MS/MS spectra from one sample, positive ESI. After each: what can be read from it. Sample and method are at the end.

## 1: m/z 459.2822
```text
[81.0698, 18]
[95.0856, 21] C7H11+
[107.0859, 38] C8H11+
[121.1008, 24] C9H13+
[149.0958, 14]
[162.1123, 244] C7H16NO3+
[398.2677, 95] C23H37NNaO3+ (loss of CH3NO2)
[414.2612, 491] C23H37NNaO4+ (loss of CH3NO)
[442.2574, 91] C24H37NNaO5+ (loss of NH3)
[459.2827, 999] precursor
```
C24H40N2NaO5+; most likely C24H40N2O5 as [M+Na]+. No structure assigned. Confidence 0.77. Retention 297 s.

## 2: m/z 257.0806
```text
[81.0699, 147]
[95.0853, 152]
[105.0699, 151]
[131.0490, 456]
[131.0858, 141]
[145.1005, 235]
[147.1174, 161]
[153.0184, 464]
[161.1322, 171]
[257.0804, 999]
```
C15H13O4+; most likely C15H12O4 as [M+H]+. No structure assigned. Retention 305 s.

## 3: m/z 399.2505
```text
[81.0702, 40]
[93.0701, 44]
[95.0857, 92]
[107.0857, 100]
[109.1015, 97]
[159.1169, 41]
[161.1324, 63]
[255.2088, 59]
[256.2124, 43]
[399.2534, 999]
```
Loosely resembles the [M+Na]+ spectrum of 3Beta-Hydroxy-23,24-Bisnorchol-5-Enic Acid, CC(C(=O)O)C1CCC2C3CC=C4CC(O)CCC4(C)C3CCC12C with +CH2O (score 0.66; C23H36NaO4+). Small ions: 161.1324 C12H17+, 159.1169 C12H15+, 109.1015 C8H13+, 107.0857 C8H11+, 95.0857 C7H11+, 93.0701 C7H9+, 81.0702 C6H9+. Retention 307 s.

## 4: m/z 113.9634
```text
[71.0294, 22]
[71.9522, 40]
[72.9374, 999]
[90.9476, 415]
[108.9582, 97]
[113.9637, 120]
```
Likely iron adduct ion: FeC2H4NO+. Confidence 0.97. Retention 311 s.

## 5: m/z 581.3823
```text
[95.0854, 334] C7H11+
[107.0856, 270] C8H11+
[119.0855, 205] C9H11+
[121.1011, 328] C9H13+
[133.1012, 346] C10H13+
[135.1167, 196] C10H15+
[147.1165, 214] C11H15+
[162.0551, 999]
[190.0495, 354]
[208.0603, 387]
```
Best ion formula, uncertain: C36H53O6+. A better scan would help confirm this. Confidence 0.72. Retention 312 s.

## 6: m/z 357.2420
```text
[81.0699, 721] C6H9+
[95.0855, 999] C7H11+
[107.0854, 762] C8H11+
[109.1011, 710] C8H13+
[119.0854, 631] C9H11+
[121.1011, 706] C9H13+
[135.1167, 913] C10H15+
[147.1167, 800] C11H15+
[161.1324, 806] C12H17+
[339.2312, 706] C23H31O2+ (loss of H2O)
```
Composition C23H33O3+; not identified further. A better scan would help confirm this. Confidence 0.98. Retention 313 s.
Chance of each structure: Calcitroate, C=C1C(=CC=C2CCCC3(C)C2CCC3C(C)CC(=O)O)CC(O)CC1O as [M+H-H2O]+: 20% | CC(CC(=O)O)C1CCC2C3C(=O)CC4CC(=O)CCC4(C)C3CCC12C as [M+H-H2O]+: 7% | 16-Dehydropregnenolone acetate, CC(=O)OC1CCC2(C)C(=CCC3C2CCC2(C)C(C(C)=O)=CCC32)C1 as [M+H]+: 5% | CC(CC(=O)O)C1CCC2C3CC(=O)C4CC(=O)CCC4(C)C3CCC12C as [M+H-H2O]+: 4% | CC(=O)OCC(=O)C1CCC2C3CCC4CC(=O)CCC4(C)C3CCC12C as [M+H-H2O]+: 3% | none of these: 61%

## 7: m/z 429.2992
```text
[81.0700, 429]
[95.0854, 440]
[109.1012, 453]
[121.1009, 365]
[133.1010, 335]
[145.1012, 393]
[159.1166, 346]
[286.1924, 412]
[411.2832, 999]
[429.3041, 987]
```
Small ions: 159.1166 C12H15+, 145.1012 C11H13+, 133.1010 C10H13+, 121.1009 C9H13+, 109.1012 C8H13+, 95.0854 C7H11+, 81.0700 C6H9+. Retention 317 s.

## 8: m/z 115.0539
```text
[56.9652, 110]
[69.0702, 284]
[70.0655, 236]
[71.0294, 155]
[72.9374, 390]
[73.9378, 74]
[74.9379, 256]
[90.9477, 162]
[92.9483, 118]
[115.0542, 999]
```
No annotation. Retention 321 s.

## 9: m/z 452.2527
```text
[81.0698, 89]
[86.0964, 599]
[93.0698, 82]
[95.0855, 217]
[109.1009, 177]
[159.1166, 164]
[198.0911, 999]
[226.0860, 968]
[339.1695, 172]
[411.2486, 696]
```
Small ions: 159.1166 C12H15+, 109.1009 C8H13+, 95.0855 C7H11+, 93.0698 C7H9+, 86.0964 C5H12N+, 81.0698 C6H9+. Retention 324 s.

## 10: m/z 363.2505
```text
[81.0699, 19] C6H9+
[95.0853, 28] C7H11+
[107.0851, 21] C8H11+
[109.1009, 21] C8H13+
[117.9370, 16]
[119.0852, 16] C9H11+
[132.1660, 17]
[295.9336, 15]
[322.8981, 16]
[363.2492, 999] precursor
```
Best ion formula, uncertain: C20H36NaO4+. Confidence 0.55. Retention 330 s.

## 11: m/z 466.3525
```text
[95.0856, 98] C7H11+
[105.0697, 82] C8H9+
[133.1013, 107] C10H13+
[145.1012, 176] C11H13+
[159.1169, 173] C12H15+
[161.1319, 70] C12H17+
[175.1483, 99] C13H19+
[395.2951, 999] C27H39O2+ (loss of H9NO3)
[396.2968, 227]
[413.3018, 400]
```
C27H48NO5+; most likely C27H44O5 as [M+NH4]+. No structure assigned. Class: Steroids and steroid derivatives. Confidence 0.89. Retention 341 s.
Chance of each structure for C27H44O5 [M+NH4]+: CC(=CCCC(C)C1CCC2C3C(O)CC4CC(O)CCC4(C)C3CC(O)C12C)C(=O)O: 15% | C=CCC1C(O)C2C(CC(O)C3(C)C(C(C)CCC(=O)O)CCC23)C2(C)CCC(O)CC12: 7% | none of these: 78%

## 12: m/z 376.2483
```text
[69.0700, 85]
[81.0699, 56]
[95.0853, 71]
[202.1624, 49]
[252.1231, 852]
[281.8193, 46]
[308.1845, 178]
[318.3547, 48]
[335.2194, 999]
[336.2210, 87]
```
Small ions: 95.0853 C7H11+, 81.0699 C6H9+, 69.0700 C5H9+. Retention 343 s.

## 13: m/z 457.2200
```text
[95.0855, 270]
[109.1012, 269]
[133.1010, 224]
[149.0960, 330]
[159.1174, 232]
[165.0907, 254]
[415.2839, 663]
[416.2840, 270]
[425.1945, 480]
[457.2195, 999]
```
Mass differences fit CH4O to 425.1945. Small ions: 149.0960 C10H13O+, 133.1010 C10H13+, 109.1012 C8H13+, 95.0855 C7H11+. Retention 343 s.

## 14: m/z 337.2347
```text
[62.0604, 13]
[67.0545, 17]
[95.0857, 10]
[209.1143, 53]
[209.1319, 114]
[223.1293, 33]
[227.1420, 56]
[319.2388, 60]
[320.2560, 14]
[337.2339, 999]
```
Best ion formula, uncertain: C18H34NaO4+. A better scan would help confirm this. Retention 353 s.

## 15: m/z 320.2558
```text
[67.0545, 65] C5H7+
[69.0702, 81] C5H9+
[79.0543, 69] C6H7+
[81.0700, 159] C6H9+
[91.0542, 142] C7H7+
[93.0698, 67] C7H9+
[95.0853, 73] C7H11+
[121.1010, 72] C9H13+
[301.2152, 139]
[320.2574, 999] precursor
```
Best ion formula, uncertain: C18H35NNaO2+. This ion alone may not settle the call. Confidence 0.79. Retention 356 s.

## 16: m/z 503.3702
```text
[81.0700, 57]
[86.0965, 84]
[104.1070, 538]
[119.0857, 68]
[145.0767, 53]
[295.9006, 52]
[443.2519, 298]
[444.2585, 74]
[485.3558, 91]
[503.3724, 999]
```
Small ions: 119.0857 C9H11+, 104.1070 C5H14NO+, 86.0965 C5H12N+, 81.0700 C6H9+. Retention 357 s.

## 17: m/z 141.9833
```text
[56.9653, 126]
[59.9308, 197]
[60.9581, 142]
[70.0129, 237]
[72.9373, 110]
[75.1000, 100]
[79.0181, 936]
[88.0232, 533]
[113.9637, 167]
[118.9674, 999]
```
Small ions: 79.0181 C5H3O+. Retention 361 s.

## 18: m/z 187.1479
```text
[81.0698, 92] C6H9+
[83.0858, 104] C6H11+
[88.0217, 777]
[109.1012, 95] C8H13+ (loss of C6H6)
[131.0854, 257] C10H11+ (loss of C4H8)
[145.1012, 414] C11H13+ (loss of C3H6)
[147.0806, 78]
[159.0798, 92]
[159.1168, 295] C12H15+ (loss of C2H4)
[187.1482, 999] precursor
```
Composition C14H19+; not identified further. A better scan would help confirm this. Confidence 0.98. Retention 365 s.

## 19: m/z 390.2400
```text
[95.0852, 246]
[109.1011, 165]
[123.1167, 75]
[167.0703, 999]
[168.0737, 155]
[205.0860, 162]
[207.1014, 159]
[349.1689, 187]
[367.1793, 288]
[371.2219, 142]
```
Formula candidates: C19H37NO5P+, score 0.08. Small ions: 123.1167 C9H15+, 109.1011 C8H13+, 95.0852 C7H11+. Retention 371 s.

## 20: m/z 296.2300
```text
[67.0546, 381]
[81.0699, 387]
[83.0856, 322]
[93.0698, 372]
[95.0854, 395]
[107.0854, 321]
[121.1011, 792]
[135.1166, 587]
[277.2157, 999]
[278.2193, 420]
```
Small ions: 95.0854 C7H11+, 93.0698 C7H9+, 83.0856 C6H11+, 81.0699 C6H9+, 67.0546 C5H7+. Retention 374 s.

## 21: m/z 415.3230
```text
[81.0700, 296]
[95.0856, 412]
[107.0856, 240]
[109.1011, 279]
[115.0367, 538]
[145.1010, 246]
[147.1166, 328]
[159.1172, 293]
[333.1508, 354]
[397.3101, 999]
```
Small ions: 159.1172 C12H15+, 147.1166 C11H15+, 145.1010 C11H13+, 109.1011 C8H13+, 107.0856 C8H11+, 95.0856 C7H11+, 81.0700 C6H9+. Retention 380 s.

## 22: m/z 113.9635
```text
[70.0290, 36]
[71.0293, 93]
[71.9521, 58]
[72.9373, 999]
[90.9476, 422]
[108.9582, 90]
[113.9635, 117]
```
Likely iron adduct ion: FeC2H4NO+. Confidence 0.97. Retention 380 s.

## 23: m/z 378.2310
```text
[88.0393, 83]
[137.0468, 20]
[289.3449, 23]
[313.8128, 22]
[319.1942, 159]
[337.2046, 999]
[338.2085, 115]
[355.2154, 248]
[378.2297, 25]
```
Formula candidates: C18H36NO5S+, score 0.09. Small ions: 88.0393 C3H6NO2+. Retention 389 s.

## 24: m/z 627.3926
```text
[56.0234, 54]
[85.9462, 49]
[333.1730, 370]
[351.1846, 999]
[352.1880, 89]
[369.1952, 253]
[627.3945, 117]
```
Formula candidates: C34H61O6P2+, score 0.25. Retention 391 s.

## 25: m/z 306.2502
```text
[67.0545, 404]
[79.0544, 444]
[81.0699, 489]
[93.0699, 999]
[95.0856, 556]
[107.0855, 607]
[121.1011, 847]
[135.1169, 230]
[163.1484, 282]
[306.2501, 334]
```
Small ions: 95.0856 C7H11+, 93.0699 C7H9+, 81.0699 C6H9+, 79.0544 C6H7+, 67.0545 C5H7+. Retention 398 s.

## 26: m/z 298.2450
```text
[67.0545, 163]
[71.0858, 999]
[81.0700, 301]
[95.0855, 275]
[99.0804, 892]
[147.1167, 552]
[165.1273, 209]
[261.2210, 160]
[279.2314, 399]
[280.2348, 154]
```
Best ion formula, uncertain: C18H33O3+. The selected precursor is its M+1 isotope peak. Confidence 0.87. Retention 405 s.

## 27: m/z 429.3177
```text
[115.0366, 368] C3H8NaO3+
[151.0750, 19] C9H11O2+
[191.1068, 24]
[337.2706, 20] C19H38NaO3+ (loss of C3H8O3)
[429.3185, 999] precursor
```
C22H46NaO6+; most likely C22H46O6 as [M+Na]+. No structure assigned. Confidence 0.75. Retention 409 s.

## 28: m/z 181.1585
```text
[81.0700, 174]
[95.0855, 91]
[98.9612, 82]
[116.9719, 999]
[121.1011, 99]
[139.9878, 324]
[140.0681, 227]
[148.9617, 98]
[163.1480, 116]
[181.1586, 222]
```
Composition C12H21O+; not identified further. Much of the strong signal is not assigned to this ion. Retention 410 s.

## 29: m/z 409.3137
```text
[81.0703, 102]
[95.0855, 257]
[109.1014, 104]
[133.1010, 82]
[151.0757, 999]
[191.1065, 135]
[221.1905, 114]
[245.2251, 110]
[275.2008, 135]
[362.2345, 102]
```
Small ions: 151.0757 C9H11O2+, 133.1010 C10H13+, 109.1014 C8H13+, 95.0855 C7H11+, 81.0703 C6H9+. Retention 417 s.

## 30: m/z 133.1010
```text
[67.0546, 39]
[79.0543, 35]
[86.0965, 56]
[89.0020, 439]
[91.0543, 850] C7H7+ (loss of C3H6)
[92.0577, 36]
[98.0072, 263]
[105.0699, 999] C8H9+ (loss of C2H4)
[117.9595, 130]
[133.1013, 897] precursor
```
C10H13+; most likely C10H14O as [M+H-H2O]+. No structure assigned. A better scan would help confirm this. Confidence 0.89. Retention 430 s.
Chance of each structure for C10H14O [M+H-H2O]+: 4-tert-Butylphenol, CC(C)(C)c1ccc(O)cc1: 12% | p-Cymen-8-ol, Cc1ccc(C(C)(C)O)cc1: 4% | Cuminyl alcohol, CC(C)c1ccc(CO)cc1: 3% | none of these: 81%

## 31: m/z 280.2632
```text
[67.0545, 469] C5H7+
[69.0702, 560] C5H9+
[81.0700, 974] C6H9+
[83.0856, 739] C6H11+
[95.0855, 997] C7H11+
[97.1012, 566] C7H13+
[109.1013, 672] C8H13+
[245.2263, 893] C18H29+ (loss of H2O + NH3)
[263.2367, 989] C18H31O+ (loss of NH3)
[280.2631, 999] precursor
```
A weak lead: FA 18:2 amide, C18H33NO, [M+H]+. Confidence 0.66. Retention 438 s.

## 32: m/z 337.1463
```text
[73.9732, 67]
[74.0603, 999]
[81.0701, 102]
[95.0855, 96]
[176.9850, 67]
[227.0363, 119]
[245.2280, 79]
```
Small ions: 95.0855 C7H11+, 81.0701 C6H9+, 74.0603 C3H8NO+. Retention 450 s.

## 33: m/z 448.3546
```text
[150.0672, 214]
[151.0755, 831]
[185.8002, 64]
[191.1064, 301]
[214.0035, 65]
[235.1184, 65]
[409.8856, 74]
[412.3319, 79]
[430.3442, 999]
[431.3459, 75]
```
Formula candidates: C24H51NO4P+, score 0.47. Mass differences fit H2O to 430.3442. Small ions: 151.0755 C9H11O2+. Retention 453 s.

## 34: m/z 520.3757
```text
[83.0852, 69] C6H11+
[95.0854, 70] C7H11+
[126.9310, 72]
[198.0850, 70]
[228.2012, 72]
[348.3624, 999] C24H46N+
[366.3728, 701] C24H48NO+
[502.3662, 319] C27H53NO5P+ (loss of H2O)
[520.3694, 126]
```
Probably LPC O-19:2, C27H54NO6P, as [M+H]+. Confidence 0.79. Retention 465 s.

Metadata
Sample origin: Homo sapiens
MS platform: Q Exactive
Preparation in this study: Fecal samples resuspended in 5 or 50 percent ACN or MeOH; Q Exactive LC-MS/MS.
Material: feces
Extract: 5% acetonitrile
Data set: Fecal characterization test dataset
Keywords: feces
Repository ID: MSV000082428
